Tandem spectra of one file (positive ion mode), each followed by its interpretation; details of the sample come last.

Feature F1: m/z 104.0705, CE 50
dominant [over 50%]: 56.049 [C3H6N+]; 61.011
minor [up to 15%]: 57.033 [C3H5O+]; 58.065 [C3H8N+]; 87.044 [C4H7O2+]; 104.071 [precursor]
Result: C4H10NO2+; most likely C4H9NO2 as [M+H]+. No structure assigned. Observed at 18.8 min.
Possible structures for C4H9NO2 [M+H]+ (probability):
  (3-aminooxetan-3-yl)methanol, NC1(CO)COC1: 0.11
  none of these: 0.89

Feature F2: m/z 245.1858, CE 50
dominant [over 50%]: 86.096 [C5H12N+]
intermediate [15 to 50%]: 70.065 [C4H8N+]
minor [up to 15%]: 69.070 [C5H9+]; 98.060 [C5H8NO+]; 181.098
Result: Tentatively H-Leu-Ile-OH, CCC(C)C(NC(=O)C(N)CC(C)C)C(=O)O or a related isomer (C12H24N2O3, [M+H]+). Observed at 18.8 min.

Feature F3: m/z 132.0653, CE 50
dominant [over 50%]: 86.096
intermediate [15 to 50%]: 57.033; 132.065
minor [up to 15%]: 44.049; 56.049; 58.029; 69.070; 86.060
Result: Ion formula C5H10NO3+; adduct and structure open. Some main peaks are unassigned, so the spectrum may be mixed. The spectrum may be mixed. Observed at 18.8 min.

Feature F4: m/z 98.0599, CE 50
dominant [over 50%]: 70.065 [C4H8N+]; 98.060 [precursor]
minor [up to 15%]: 45.047; 67.945
Result: C5H8NO+; most likely C5H7NO as [M+H]+. No structure assigned. Observed at 18.8 min.
Possible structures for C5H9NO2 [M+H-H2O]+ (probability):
  Proline, O=C(O)C1CCCN1: 0.14
  none of these: 0.86

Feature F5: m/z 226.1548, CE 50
dominant [over 50%]: 70.065 [C4H8N+]; 125.071 [C6H9N2O+]; 209.128 [C11H17N2O2+]
intermediate [15 to 50%]: 84.081 [C5H10N+]; 154.074 [C7H10N2O2+•]; 226.157 [precursor]
minor [up to 15%]: 181.133 [C10H17N2O+]
Result: C11H20N3O2+; most likely C11H19N3O2 as [M+H]+. No structure assigned. Likely class: Carboxylic acids and derivatives. Observed at 18.8 min.
Possible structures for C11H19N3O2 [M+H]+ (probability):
  NCCCCC1NC(=O)C2CCCN2C1=O: 0.30
  none of these: 0.70

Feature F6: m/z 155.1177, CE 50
dominant [over 50%]: 84.081 [C5H10N+]; 86.096 [C5H12N+]
intermediate [15 to 50%]: 63.885; 70.065 [C4H8N+]; 155.118 [precursor]
Result: C8H15N2O+; most likely C8H14N2O as [M+H]+. No structure assigned. Observed at 18.8 min.
Possible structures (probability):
  C[N+]12CCCC1C(=O)NCC2 as [M]+: 0.10
  1-(aziridin-1-yl)-2-[cyclopropyl(methyl)amino]ethanone, CN(CC(=O)N1CC1)C1CC1 as [M+H]+: 0.03
  none of these: 0.87

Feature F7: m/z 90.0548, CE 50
dominant [over 50%]: 44.049 [C2H6N+]
minor [up to 15%]: 90.055 [precursor]
Result: Tentatively Alanine, CC(N)C(=O)O (C3H7NO2, [M+H]+). Observed at 18.8 min.
Possible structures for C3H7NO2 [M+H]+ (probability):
  Alanine, CC(N)C(=O)O: 0.51
  Sarcosine, CNCC(=O)O: 0.13
  none of these: 0.36

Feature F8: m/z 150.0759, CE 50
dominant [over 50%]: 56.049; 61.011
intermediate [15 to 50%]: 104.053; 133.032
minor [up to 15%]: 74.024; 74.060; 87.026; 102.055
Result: C5H12NO4+; most likely C5H11NO4 as [M+H]+. No structure assigned. Some main peaks are unassigned, so the spectrum may be mixed. The spectrum may be mixed. Observed at 18.8 min.

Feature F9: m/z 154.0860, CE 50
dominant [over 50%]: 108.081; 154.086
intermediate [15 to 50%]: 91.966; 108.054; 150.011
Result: C8H12NO2+; most likely C8H11NO2 as [M+H]+. No structure assigned. Observed at 18.8 min.

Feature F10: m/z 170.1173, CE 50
dominant [over 50%]: 70.065 [C4H8N+]; 96.855; 170.117 [precursor]
Result: C9H16NO2+; most likely C9H15NO2 as [M+H]+. No structure assigned. This scan alone may not settle the call. Observed at 18.8 min.

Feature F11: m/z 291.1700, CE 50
dominant [over 50%]: 98.096 [C6H12N+]
minor [up to 15%]: 70.065 [C4H8N+]; 98.060 [C5H8NO+]; 111.925
Result: Tentatively ethyl piperidinoacetylaminobenzoate, CCOC(=O)c1ccc(NC(=O)CN2CCCCC2)cc1 or a related isomer (C16H22N2O3, [M+H]+). Observed at 18.8 min.
Possible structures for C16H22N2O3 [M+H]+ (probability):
  ethyl piperidinoacetylaminobenzoate, CCOC(=O)c1ccc(NC(=O)CN2CCCCC2)cc1: 0.42
  CN1CCCCC1C(=O)NC(Cc1ccccc1)C(=O)O: 0.05
  none of these: 0.53

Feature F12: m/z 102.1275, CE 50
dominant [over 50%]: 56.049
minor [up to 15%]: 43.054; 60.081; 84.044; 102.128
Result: C6H16N+; most likely C6H15N as [M+H]+. No structure assigned. The spectrum may be mixed. Observed at 18.8 min.

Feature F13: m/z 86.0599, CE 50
dominant [over 50%]: 44.049 [C2H6N+]
intermediate [15 to 50%]: 41.038 [C3H5+]; 43.054 [C3H7+]; 69.070; 86.060 [precursor]
minor [up to 15%]: 42.034 [C2H4N+]; 57.057; 69.034 [C4H5O+]
Result: C4H8NO+; most likely C4H7NO as [M+H]+. No structure assigned. The spectrum may be mixed. Observed at 18.8 min.
Possible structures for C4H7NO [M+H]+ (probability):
  pyrrolidin-3-one, O=C1CCNC1: 0.10
  2-methylazetidin-3-one, CC1NCC1=O: 0.03
  none of these: 0.87

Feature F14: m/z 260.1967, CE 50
dominant [over 50%]: 84.081 [C5H10N+]
intermediate [15 to 50%]: 130.086 [C6H12NO2+]; 184.231
minor [up to 15%]: 65.901
Result: Best ion formula, uncertain: C12H26N3O3+. Observed at 18.8 min.
Possible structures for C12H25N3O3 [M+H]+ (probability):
  H-Lys-Leu-OH, CC(C)CC(NC(=O)C(N)CCCCN)C(=O)O: 0.46
  none of these: 0.54

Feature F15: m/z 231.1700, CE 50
dominant [over 50%]: 72.081 [C4H10N+]; 86.096 [C5H12N+]; 87.100
intermediate [15 to 50%]: 55.054 [C4H7+]; 73.084; 92.064; 98.858
Result: C11H23N2O3+; most likely C11H22N2O3 as [M+H]+. No structure assigned. Likely class: Carboxylic acids and derivatives. Observed at 18.8 min.
Possible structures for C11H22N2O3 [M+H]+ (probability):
  Valylleucine, CC(C)CC(NC(=O)C(N)C(C)C)C(=O)O: 0.13
  ValylIsoleucine, CCC(C)C(NC(=O)C(N)C(C)C)C(=O)O: 0.09
  none of these: 0.78

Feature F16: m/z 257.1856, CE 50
dominant [over 50%]: 98.060 [C5H8NO+]; 98.096 [C6H12N+]
intermediate [15 to 50%]: 70.065 [C4H8N+]
minor [up to 15%]: 126.055 [C6H8NO2+]; 257.186 [precursor]
Result: Best ion formula, uncertain: C13H25N2O3+. The spectrum may be mixed. Observed at 18.8 min.

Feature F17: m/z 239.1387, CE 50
dominant [over 50%]: 98.060 [C5H8NO+]
intermediate [15 to 50%]: 59.008; 70.065 [C4H8N+]; 126.055 [C6H8NO2+]; 158.930
Result: C12H19N2O3+; most likely C12H18N2O3 as [M+H]+. No structure assigned. Observed at 18.8 min.

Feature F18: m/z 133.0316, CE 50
dominant [over 50%]: 61.011 [C2H5S+]; 87.026 [C4H7S+]
intermediate [15 to 50%]: 44.979 [CHS+]; 87.099; 133.031 [precursor]
minor [up to 15%]: 53.039 [C4H5+]; 57.033 [C3H5O+]; 58.995 [C2H3S+]; 59.967; 74.990 [C2H3OS+]; 85.011 [C4H5S+]; 85.028 [C4H5O2+]; 86.097; 87.093; 105.001 [C3H5O2S+]
Result: C5H9O2S+; most likely C5H8O2S as [M+H]+. No structure assigned. The spectrum may be mixed. Observed at 18.8 min.
Possible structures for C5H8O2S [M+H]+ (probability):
  3-methylsulfanyloxolan-2-one, CSC1CCOC1=O: 0.19
  none of these: 0.81

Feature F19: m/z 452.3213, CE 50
dominant [over 50%]: 89.060 [C4H9O2+]; 155.070 [C8H11O3+]
intermediate [15 to 50%]: 111.044 [C6H7O2+]; 146.938; 185.864; 292.235
Result: Best ion formula, uncertain: C22H46NO8+. Observed at 18.8 min.
Possible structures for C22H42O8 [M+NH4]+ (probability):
  CCCCCCCCCCCC(=O)OCC(O)C1OCC(OCCO)C1OCCO: 0.49
  Bis[2-(2-butoxyethoxy)ethyl] hexandioate, CCCCOCCOCCOC(=O)CCCCC(=O)OCCOCCOCCCC: 0.03
  none of these: 0.48

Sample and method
Species: Escherichia coli
MS platform: Thermo Orbitrap Exploris 240
Run details: dose: 4x MIC; time: 4 h; strain: clinical isolate; material: culture supernatant
Dataset: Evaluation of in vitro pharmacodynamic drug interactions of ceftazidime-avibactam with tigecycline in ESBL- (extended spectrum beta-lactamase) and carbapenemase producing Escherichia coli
